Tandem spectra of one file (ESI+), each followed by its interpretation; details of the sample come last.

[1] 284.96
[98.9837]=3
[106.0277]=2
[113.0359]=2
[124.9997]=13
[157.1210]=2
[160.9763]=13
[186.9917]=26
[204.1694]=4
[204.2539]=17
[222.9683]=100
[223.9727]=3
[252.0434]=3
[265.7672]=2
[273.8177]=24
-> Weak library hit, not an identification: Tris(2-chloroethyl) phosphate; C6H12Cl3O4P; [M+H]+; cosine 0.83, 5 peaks. tR 31.3 min.

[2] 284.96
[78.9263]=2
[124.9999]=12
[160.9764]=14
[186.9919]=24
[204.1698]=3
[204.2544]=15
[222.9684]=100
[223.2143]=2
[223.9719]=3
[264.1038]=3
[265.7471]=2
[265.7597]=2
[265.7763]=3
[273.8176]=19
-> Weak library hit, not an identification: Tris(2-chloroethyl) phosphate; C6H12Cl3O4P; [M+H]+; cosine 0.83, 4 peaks. tR 31.0 min.

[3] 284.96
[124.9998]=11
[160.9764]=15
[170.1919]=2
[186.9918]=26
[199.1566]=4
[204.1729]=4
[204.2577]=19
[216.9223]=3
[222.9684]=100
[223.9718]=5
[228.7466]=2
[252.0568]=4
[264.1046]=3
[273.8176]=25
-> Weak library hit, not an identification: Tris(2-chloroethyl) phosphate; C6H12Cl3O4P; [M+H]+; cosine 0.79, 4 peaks. tR 31.5 min.

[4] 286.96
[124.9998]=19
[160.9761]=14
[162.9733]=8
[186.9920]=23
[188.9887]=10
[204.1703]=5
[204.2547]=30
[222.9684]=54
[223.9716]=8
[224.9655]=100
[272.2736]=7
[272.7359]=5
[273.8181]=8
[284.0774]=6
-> Reads as inorganic or metal-containing ion. (p = 0.80). tR 31.1 min.

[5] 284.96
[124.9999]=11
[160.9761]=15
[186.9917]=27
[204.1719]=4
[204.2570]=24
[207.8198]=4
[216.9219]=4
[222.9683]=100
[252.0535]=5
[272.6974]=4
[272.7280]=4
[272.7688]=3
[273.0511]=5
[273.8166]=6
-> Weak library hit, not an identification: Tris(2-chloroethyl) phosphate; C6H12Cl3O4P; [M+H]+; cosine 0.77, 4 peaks. tR 31.7 min.

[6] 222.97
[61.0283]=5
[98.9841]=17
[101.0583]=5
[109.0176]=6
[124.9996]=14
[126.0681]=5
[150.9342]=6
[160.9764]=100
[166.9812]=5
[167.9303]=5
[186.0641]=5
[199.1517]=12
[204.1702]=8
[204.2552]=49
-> Reads as calcium adduct ion (CaC8H6NO2Cl+). (p = 0.63). tR 31.4 min.

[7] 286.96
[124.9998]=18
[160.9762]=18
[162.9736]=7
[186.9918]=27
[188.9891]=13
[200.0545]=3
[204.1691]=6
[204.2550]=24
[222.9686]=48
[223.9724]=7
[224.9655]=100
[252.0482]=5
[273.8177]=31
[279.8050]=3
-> Reads as inorganic or metal-containing ion. (p = 0.80). tR 31.0 min.

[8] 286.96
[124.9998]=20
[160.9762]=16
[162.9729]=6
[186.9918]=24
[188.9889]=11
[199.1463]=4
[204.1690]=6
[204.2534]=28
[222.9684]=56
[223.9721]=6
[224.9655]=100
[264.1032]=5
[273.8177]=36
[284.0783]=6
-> Reads as inorganic or metal-containing ion. (p = 0.80). tR 31.2 min.

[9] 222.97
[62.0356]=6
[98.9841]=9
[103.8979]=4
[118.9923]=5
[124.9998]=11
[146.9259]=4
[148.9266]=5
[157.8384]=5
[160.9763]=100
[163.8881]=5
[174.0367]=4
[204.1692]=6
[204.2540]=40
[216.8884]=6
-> Reads as inorganic or metal-containing ion. A better scan would help confirm this. (p = 0.78). tR 31.1 min.

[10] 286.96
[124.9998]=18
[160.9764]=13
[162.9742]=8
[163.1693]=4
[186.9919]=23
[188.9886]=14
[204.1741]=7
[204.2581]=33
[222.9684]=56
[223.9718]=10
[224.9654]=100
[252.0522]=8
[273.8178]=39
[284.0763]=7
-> Reads as inorganic or metal-containing ion. (p = 0.80). tR 31.6 min.

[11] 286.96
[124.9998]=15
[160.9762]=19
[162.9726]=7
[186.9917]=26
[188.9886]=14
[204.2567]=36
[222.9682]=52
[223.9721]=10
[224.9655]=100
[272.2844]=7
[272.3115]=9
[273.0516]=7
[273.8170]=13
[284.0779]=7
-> Reads as inorganic or metal-containing ion. (p = 0.80). tR 31.5 min.

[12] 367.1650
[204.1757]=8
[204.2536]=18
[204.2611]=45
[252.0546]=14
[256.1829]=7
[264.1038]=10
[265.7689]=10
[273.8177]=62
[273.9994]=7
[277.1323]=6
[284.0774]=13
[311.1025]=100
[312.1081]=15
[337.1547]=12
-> Not annotated. tR 32.9 min.

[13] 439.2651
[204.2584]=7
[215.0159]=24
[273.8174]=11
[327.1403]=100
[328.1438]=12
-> Unassigned. tR 33.3 min.

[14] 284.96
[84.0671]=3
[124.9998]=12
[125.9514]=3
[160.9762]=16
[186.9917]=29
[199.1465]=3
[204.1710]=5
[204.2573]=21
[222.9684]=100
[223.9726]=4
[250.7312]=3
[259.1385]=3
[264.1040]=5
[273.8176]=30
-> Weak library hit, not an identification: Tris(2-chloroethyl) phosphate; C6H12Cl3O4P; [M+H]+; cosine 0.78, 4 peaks. tR 31.6 min.

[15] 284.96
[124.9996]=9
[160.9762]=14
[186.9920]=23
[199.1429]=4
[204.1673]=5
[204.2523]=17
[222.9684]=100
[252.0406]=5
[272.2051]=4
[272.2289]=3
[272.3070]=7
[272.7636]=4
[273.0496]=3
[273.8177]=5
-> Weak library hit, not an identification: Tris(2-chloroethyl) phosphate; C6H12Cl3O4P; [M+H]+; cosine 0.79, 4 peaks. tR 31.3 min.

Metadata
Organism listed for the study: Bacteria
Instrument: LTQ Orbitrap
Run details: medium: ISP-2 broth with sea salt; strain: isolate KP072; material: fermentation extract (cells and resin, ethyl acetate); method: LTQ Orbitrap positive mode
Dataset: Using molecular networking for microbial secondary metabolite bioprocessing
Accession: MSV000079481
